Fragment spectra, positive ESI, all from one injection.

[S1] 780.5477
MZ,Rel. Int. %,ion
95.085,2,
146.982,100,C2H5NaO4P+
184.073,12,
239.237,2,
441.238,2,
465.237,6,C23H39NaO6P+
575.503,50,
597.485,93,
721.478,22,C39H71NaO8P+ (loss of C3H9N)
780.554,6,C42H80NNaO8P+ precursor
Call: Ion C42H80NNaO8P+, likely [M+Na]+ of C42H80NO8P; structure open. (p = 0.83). Retention time: 1151 s.

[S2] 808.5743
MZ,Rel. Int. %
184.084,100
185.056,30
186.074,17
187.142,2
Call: Best ion formula, uncertain: C46H81NO8P+. What was isolated is the M+2 isotope of that ion. Retention time: 1106 s.

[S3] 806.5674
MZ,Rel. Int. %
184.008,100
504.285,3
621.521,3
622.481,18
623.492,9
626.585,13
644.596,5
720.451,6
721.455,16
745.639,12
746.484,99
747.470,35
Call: Composition C46H81NO8P+; not identified further. This scan alone may not settle the call. Retention time: 1090 s.

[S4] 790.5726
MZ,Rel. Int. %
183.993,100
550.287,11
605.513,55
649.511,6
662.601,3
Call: Best ion formula, uncertain: C46H81NO7P+. This scan alone may not settle the call. Retention time: 1157 s.

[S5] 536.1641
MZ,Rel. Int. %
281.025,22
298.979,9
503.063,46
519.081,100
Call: Likely siloxane background ion. This scan alone may not settle the call. (p = 0.93). Retention time: 1123 s.

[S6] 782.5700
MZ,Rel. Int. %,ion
184.091,51,
597.537,3,
598.533,19,
599.602,7,
721.665,12,
722.551,100,C42H77NO6P+ (loss of C2H4O2)
723.530,46,C42H76O7P+ (loss of C2H5NO)
Call: Tentatively the lipid PC 36:4 (C44H80NO8P, [M+H]+). This scan alone may not settle the call. (p = 0.51). Retention time: 1153 s.

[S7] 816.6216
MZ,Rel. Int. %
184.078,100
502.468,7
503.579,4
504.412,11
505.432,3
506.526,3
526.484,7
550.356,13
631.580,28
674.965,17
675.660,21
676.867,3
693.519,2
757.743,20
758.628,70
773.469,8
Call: Best ion formula, uncertain: C44H87N3O8P+. Another ion of the same compound would help confirm this. Retention time: 1161 s.

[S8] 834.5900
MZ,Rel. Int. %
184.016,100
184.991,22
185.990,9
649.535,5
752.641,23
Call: Best ion formula, uncertain: C48H83NO8P+. What was isolated is the M+2 isotope of that ion. (p = 0.51). Retention time: 1121 s.

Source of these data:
Source: Homo sapiens
MS platform: LTQ Velos ETD
Material: blood plasma
Method: LC-MS/MS lipidomics positive mode
Clinical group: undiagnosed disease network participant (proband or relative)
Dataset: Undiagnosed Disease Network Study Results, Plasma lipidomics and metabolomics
